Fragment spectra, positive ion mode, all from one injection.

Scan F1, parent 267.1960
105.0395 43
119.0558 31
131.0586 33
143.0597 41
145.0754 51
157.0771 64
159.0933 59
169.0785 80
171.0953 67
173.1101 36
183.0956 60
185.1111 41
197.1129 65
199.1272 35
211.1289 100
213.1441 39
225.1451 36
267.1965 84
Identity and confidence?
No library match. Formula: undetermined. Elutes at 5.6 min.

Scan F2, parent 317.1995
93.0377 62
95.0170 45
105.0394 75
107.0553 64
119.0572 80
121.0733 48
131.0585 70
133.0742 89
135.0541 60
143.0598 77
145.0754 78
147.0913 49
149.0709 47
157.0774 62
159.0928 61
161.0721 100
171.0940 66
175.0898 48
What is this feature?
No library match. Formula: undetermined. By mass alone: 143.0598 C9H7N2+. Elutes at 5.7 min.

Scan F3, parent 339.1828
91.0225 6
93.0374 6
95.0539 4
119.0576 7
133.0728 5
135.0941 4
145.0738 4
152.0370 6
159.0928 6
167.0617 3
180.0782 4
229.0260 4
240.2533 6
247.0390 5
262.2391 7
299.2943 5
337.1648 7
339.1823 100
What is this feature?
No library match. Formula: undetermined. Elutes at 5.7 min.

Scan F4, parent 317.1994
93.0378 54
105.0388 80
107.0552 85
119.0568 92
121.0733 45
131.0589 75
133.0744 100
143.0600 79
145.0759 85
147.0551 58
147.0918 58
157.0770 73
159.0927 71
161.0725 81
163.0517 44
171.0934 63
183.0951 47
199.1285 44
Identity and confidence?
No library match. Formula: undetermined. By mass alone: 143.0600 C9H7N2+. Elutes at 5.7 min.

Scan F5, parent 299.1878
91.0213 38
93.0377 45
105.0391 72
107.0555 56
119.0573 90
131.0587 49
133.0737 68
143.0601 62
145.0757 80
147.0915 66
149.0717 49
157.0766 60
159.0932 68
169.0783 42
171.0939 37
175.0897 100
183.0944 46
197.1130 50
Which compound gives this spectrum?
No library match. Formula: undetermined. By mass alone: 143.0601 C9H7N2+. Elutes at 5.7 min.

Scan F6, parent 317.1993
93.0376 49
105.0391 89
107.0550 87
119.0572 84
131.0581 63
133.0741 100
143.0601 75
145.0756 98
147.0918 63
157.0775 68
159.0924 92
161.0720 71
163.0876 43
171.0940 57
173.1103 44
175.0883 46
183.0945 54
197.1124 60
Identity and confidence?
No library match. Formula: undetermined. By mass alone: 143.0601 C9H7N2+. Elutes at 5.7 min.

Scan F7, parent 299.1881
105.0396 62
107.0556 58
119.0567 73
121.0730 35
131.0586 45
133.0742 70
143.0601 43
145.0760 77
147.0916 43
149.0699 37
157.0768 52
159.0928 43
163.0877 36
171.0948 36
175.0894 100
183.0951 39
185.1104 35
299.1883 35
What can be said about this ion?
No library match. Formula: undetermined. By mass alone: 143.0601 C9H7N2+. Elutes at 5.7 min.

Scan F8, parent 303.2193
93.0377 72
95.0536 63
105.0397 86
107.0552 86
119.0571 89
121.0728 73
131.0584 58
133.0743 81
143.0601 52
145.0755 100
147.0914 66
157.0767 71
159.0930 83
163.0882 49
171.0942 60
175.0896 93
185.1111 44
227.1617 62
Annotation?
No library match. Formula: undetermined. By mass alone: 143.0601 C9H7N2+. Elutes at 5.8 min.

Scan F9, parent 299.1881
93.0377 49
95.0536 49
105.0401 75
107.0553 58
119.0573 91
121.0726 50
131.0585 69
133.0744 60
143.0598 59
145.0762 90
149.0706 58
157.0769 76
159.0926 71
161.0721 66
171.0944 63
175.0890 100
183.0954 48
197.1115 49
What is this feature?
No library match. Formula: undetermined. By mass alone: 143.0598 C9H7N2+. Elutes at 5.8 min.

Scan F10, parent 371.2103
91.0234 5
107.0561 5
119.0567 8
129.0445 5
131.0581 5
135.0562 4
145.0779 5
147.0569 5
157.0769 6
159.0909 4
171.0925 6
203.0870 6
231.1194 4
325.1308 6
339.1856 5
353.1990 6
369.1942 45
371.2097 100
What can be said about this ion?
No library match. Formula: undetermined. Losses from the precursor: H2O to 353.1990. By mass alone: 129.0445 C8H5N2+. Elutes at 5.8 min.

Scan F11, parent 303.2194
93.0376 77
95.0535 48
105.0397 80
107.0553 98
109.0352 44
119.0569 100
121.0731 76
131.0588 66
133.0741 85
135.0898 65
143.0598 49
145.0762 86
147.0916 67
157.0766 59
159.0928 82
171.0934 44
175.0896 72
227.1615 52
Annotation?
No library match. Formula: undetermined. Elutes at 5.8 min.

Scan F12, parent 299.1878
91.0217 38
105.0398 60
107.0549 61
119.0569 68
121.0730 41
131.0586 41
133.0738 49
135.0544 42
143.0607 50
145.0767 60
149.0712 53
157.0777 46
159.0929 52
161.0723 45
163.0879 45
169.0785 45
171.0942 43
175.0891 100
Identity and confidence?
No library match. Formula: undetermined. By mass alone: 143.0607 C9H7N2+. Elutes at 5.8 min.

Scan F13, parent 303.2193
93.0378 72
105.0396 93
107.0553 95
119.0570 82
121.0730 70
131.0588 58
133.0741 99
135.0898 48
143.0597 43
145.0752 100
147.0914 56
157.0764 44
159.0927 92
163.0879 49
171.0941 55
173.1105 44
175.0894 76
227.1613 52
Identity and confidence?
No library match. Formula: undetermined. Elutes at 5.8 min.

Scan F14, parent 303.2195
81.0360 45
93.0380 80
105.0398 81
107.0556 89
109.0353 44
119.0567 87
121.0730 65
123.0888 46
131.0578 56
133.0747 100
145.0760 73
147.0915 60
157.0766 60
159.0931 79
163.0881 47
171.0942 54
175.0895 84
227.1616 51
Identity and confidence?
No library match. Formula: undetermined. Elutes at 5.8 min.

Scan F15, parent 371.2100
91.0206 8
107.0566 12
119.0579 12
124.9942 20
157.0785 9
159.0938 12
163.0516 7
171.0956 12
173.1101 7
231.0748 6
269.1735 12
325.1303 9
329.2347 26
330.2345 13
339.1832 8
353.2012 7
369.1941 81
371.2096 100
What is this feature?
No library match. Formula: undetermined. Elutes at 5.9 min.

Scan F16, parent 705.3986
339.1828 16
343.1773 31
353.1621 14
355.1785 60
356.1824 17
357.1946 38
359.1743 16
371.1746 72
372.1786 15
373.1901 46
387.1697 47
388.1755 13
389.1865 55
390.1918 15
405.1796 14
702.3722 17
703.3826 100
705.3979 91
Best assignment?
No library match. Ranked ion formulas (unconfirmed): C37H57N2O11+, score 0.28. Elutes at 5.9 min.

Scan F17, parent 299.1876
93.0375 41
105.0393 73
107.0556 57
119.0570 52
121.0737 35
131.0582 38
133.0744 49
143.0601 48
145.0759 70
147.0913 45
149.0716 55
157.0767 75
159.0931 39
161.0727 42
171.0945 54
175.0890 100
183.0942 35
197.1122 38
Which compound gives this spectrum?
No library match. Formula: undetermined. By mass alone: 143.0601 C9H7N2+. Elutes at 5.9 min.

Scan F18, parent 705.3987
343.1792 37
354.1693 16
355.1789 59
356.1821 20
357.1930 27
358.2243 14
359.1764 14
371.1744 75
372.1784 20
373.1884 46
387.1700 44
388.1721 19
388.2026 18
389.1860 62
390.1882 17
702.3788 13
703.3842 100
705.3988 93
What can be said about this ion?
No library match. Ranked ion formulas (unconfirmed): C34H61N2O11S+, score 0.11. Elutes at 5.9 min.

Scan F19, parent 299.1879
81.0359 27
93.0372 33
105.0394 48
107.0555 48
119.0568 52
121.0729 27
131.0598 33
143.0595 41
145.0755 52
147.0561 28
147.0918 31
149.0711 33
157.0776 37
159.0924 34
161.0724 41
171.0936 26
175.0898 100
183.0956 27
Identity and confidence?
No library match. Formula: undetermined. Elutes at 5.9 min.

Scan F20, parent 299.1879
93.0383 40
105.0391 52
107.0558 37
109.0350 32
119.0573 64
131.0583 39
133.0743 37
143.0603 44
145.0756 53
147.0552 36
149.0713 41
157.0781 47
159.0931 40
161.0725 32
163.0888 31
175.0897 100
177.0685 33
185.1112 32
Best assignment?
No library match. Formula: undetermined. By mass alone: 143.0603 C9H7N2+. Elutes at 6.0 min.

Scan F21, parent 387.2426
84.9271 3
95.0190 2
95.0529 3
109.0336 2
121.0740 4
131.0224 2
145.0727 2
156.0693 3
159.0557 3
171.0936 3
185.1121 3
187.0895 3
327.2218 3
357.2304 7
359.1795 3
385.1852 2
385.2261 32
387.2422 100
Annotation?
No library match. Formula: undetermined. Losses from the precursor: CH2O to 357.2304. Elutes at 6.0 min.

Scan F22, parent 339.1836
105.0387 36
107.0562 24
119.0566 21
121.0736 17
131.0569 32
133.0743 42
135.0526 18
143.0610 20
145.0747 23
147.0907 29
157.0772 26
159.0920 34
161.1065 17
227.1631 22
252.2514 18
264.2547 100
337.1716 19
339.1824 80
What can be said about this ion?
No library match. Formula: undetermined. Elutes at 6.0 min.

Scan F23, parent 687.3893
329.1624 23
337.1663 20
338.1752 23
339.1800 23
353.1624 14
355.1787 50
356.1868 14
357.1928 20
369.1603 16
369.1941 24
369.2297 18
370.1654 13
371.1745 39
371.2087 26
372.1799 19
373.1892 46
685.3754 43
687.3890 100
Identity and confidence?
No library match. Ranked ion formulas (unconfirmed): C34H59N2O10S+, score 0.50. If right, neutral C34H58N2O10S, [M+H]+. If C34H59N2O10S+: fragments: 373.1892 C15H33O8S+, 371.2087 C16H35O7S+, 370.1654 C21H24NO5+, 369.2297 C17H37O6S+, 369.1941 C16H33O7S+, 369.1603 C24H21N2O2+, 357.1928 C15H33O7S+, 356.1868 C21H26NO4+, 355.1787 C15H31O7S+, 353.1624 C15H29O7S+, 339.1800 C18H27O6+, 338.1752 C21H24NO3+, 329.1624 C13H29O7S+. Elutes at 6.0 min.

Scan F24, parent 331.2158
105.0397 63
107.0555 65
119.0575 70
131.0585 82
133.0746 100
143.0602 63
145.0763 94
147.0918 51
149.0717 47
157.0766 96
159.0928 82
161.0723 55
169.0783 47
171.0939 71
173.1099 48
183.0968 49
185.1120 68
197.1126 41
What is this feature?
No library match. Formula: undetermined. By mass alone: 143.0602 C9H7N2+. Elutes at 6.1 min.

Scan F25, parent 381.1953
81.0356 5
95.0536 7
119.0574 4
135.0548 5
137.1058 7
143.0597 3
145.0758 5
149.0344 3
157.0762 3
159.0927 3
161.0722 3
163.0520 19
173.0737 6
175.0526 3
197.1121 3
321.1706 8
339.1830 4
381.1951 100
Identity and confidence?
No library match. Formula: undetermined. Losses from the precursor: C2H2O to 339.1830. Elutes at 6.1 min.

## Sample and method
Organism: Sarcophyton glaucum
Acquired on: maXis
Study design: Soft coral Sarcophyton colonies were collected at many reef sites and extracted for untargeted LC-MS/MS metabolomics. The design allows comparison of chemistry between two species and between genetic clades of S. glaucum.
Latitude and longitude as deposited: 7.54 N, 134.47 E
Extract: dichloromethane-methanol (1:1)
Genotype: clade D
Material: soft coral tissue, dried
Method: C18 reverse phase, ESI positive, maXis
Study: Sarcophyton coral samples from Palau
